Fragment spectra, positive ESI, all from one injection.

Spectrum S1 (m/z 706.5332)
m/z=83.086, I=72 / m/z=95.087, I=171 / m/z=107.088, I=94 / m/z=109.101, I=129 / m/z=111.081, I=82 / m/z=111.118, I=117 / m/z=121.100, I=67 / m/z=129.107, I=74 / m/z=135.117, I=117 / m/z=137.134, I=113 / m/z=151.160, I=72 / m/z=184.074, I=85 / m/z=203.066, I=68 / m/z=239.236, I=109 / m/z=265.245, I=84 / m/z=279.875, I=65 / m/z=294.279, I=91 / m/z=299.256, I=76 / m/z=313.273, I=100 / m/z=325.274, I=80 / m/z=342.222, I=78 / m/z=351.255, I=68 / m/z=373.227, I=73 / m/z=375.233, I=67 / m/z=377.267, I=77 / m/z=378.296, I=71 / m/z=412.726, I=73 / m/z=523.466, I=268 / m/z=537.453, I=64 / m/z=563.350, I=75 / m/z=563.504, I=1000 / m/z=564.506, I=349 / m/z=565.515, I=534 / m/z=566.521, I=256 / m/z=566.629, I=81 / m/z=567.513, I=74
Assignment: Losses from the precursor: C2H8NO4P to 565.515. Fragments with one fitting formula: 137.134 C10H17+, 111.118 C8H15+, 95.087 C7H11+, 83.086 C6H11+. Formula candidates: C38H77NO8P+ 0.21. Retention 8.2 min.

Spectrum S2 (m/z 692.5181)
m/z=81.073, I=93 / m/z=95.087, I=103 C7H11+ / m/z=98.102, I=66 / m/z=109.100, I=91 C8H13+ / m/z=111.115, I=67 C8H15+ / m/z=123.120, I=82 / m/z=124.084, I=64 / m/z=125.134, I=78 C9H17+ / m/z=151.148, I=64 C11H19+ / m/z=166.091, I=88 / m/z=225.225, I=69 / m/z=239.232, I=78 / m/z=282.289, I=89 / m/z=295.100, I=67 / m/z=299.257, I=130 C18H35O3+ / m/z=317.217, I=69 / m/z=321.244, I=65 C20H33O3+ / m/z=327.225, I=113 / m/z=333.221, I=79 / m/z=346.283, I=66 / m/z=359.237, I=80 / m/z=363.230, I=118 / m/z=406.331, I=70 / m/z=413.266, I=73 C19H42O7P+ / m/z=415.363, I=65 / m/z=419.257, I=67 C21H40O6P+ / m/z=427.190, I=72 / m/z=523.471, I=192 C33H63O4+ loss of C4H12NO4P / m/z=549.483, I=294 / m/z=551.499, I=1000 / m/z=552.502, I=445 / m/z=553.513, I=179 / m/z=554.613, I=71 / m/z=556.617, I=71 / m/z=676.611, I=71 / m/z=689.453, I=79
Assignment: Probably PE 32:0, C37H74NO8P, as [M+H]+. (p = 0.74). Retention 8.7 min.

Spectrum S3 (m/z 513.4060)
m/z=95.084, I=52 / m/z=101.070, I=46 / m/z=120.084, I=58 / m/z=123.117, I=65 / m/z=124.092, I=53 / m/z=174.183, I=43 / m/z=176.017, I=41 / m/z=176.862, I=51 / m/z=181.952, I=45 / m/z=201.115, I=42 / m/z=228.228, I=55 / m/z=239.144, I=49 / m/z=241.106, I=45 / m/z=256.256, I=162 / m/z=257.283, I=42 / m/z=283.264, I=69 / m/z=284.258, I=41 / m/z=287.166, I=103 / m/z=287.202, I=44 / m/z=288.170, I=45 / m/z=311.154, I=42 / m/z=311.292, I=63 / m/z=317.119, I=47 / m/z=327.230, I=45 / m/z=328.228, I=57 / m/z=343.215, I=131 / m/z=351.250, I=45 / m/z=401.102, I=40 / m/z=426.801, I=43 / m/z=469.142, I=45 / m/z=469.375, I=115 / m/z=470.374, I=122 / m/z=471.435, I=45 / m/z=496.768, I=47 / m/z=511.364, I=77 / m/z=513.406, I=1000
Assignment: Fragments with one fitting formula: 174.183 C10H24NO+, 101.070 C4H9N2O+. Retention 10.8 min.

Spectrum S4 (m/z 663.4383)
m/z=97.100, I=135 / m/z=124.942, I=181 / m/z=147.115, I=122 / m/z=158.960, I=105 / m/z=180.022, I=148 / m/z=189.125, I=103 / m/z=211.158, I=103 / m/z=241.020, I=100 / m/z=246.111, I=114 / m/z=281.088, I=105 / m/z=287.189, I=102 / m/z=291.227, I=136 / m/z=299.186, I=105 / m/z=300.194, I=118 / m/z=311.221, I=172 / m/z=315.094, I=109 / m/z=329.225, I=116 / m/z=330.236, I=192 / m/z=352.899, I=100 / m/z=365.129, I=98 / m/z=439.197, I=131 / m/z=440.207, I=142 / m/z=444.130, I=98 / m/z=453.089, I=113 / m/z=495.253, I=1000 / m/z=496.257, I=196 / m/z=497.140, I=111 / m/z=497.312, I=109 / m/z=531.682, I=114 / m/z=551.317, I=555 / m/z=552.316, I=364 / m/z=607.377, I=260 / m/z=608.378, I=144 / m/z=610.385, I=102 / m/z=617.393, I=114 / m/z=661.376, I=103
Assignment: Losses from the precursor: C2H6O to 617.393, C4H8 to 607.377. Fragments with one fitting formula: 97.100 C7H13+. Retention 11.6 min.

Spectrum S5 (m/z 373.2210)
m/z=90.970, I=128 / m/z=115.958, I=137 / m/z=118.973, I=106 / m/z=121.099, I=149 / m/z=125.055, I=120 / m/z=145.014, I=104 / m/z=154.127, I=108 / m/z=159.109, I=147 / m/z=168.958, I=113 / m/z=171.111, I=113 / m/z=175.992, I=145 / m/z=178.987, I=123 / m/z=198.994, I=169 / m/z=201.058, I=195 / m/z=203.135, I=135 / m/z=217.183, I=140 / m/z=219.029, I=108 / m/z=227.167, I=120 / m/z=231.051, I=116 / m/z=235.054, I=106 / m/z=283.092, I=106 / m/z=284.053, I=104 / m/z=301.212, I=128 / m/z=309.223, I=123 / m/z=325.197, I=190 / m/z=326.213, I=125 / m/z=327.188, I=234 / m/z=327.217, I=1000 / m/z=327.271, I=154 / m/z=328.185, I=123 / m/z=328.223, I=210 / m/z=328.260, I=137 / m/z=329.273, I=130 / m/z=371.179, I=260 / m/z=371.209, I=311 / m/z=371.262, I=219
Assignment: Losses from the precursor: CH2O2 to 327.217. Retention 12.3 min.

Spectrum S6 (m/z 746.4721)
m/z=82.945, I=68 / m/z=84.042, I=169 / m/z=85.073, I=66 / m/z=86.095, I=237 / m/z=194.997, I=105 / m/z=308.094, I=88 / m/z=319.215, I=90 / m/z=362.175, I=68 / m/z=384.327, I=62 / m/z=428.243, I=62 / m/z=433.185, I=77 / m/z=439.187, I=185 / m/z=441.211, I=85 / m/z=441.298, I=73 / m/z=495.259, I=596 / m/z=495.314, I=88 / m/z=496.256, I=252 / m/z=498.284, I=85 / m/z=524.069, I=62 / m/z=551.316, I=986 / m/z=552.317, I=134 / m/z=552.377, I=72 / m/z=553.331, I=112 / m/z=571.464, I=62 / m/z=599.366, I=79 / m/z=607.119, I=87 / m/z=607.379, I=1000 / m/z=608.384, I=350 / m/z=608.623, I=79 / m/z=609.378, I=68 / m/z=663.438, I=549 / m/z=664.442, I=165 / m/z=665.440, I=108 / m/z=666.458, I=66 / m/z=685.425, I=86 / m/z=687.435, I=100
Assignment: Fragments with one fitting formula: 86.095 C5H12N+. Formula candidates: C40H70NNaO8P+ 0.11. Retention 11.6 min.

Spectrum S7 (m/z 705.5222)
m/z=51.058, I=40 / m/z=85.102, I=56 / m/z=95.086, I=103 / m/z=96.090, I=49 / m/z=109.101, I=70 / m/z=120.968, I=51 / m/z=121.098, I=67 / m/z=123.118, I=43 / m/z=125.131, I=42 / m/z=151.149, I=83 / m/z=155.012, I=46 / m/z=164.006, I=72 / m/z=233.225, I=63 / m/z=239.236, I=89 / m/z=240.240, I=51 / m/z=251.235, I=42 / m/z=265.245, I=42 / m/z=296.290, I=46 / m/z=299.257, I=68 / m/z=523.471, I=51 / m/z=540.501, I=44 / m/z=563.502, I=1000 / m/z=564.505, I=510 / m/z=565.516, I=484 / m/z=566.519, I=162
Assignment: Losses from the precursor: C2H8NO4P to 564.505. Fragments with one fitting formula: 151.149 C11H19+, 85.102 C6H13+. Retention 8.5 min.

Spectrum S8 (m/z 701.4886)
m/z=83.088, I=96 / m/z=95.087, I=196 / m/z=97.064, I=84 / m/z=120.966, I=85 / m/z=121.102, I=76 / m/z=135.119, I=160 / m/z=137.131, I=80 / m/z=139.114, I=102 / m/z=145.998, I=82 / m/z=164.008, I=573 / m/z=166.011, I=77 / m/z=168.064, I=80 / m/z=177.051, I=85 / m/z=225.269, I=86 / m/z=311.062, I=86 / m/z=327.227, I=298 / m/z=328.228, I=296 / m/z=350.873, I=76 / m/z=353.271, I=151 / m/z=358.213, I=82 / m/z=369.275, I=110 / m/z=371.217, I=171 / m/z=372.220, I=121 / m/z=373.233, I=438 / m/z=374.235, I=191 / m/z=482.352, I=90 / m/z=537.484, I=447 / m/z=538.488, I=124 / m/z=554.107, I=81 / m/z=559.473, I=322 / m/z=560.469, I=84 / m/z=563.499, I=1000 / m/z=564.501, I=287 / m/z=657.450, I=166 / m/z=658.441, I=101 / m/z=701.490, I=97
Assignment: Fragments with one fitting formula: 121.102 C9H13+, 95.087 C7H11+. Retention 8.1 min.

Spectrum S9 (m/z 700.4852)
m/z=83.093, I=67 / m/z=85.102, I=122 C6H13+ / m/z=90.976, I=105 / m/z=95.087, I=59 C7H11+ / m/z=109.101, I=61 C8H13+ / m/z=120.964, I=139 / m/z=124.095, I=61 / m/z=136.080, I=69 / m/z=137.128, I=59 / m/z=164.010, I=282 / m/z=176.995, I=66 / m/z=182.018, I=77 C2H10NNaO5P+ / m/z=183.063, I=61 C7H12NaO4+ / m/z=246.112, I=79 / m/z=249.153, I=58 / m/z=251.250, I=61 / m/z=313.004, I=58 / m/z=315.191, I=65 / m/z=327.226, I=469 / m/z=328.228, I=220 / m/z=351.253, I=211 / m/z=369.194, I=60 / m/z=371.258, I=93 / m/z=373.231, I=1000 / m/z=374.235, I=215 / m/z=374.299, I=68 / m/z=376.978, I=65 / m/z=378.331, I=77 / m/z=537.483, I=281 / m/z=538.489, I=111 / m/z=559.465, I=179 / m/z=560.473, I=79 C35H62NO4+ loss of CH10NaO4P / m/z=563.501, I=181 C34H68NaO4+ loss of C2H4NO4P / m/z=564.503, I=61 / m/z=657.441, I=86 C34H67NaO8P+ loss of C2H5N / m/z=700.489, I=80 precursor
Assignment: Ion formula probably C36H72NNaO8P+. This ion alone may not settle the call. (p = 0.52). Retention 8.0 min.

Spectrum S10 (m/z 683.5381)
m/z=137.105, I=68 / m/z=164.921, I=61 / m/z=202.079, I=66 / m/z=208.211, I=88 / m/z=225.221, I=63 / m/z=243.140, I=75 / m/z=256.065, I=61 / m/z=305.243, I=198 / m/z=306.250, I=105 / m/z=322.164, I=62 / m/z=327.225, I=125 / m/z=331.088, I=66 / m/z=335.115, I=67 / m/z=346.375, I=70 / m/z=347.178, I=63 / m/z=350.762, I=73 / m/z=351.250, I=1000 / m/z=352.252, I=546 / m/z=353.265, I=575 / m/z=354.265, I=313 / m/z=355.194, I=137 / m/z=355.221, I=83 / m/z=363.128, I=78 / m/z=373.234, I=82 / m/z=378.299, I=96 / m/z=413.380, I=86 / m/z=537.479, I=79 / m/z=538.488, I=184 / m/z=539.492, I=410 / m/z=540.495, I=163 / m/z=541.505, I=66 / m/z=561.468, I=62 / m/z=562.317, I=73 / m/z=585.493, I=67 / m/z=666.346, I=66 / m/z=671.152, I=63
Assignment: Formula candidates: C40H76O6P+ 0.22. Retention 8.1 min.

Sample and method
Source given for the study: environmental samples
Instrument: maXis
Preparation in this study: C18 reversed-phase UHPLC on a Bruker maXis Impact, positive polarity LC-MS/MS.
Material: bacterial isolate
Setting: cave
Data set: Cave Bacteria Metabolic Profiling
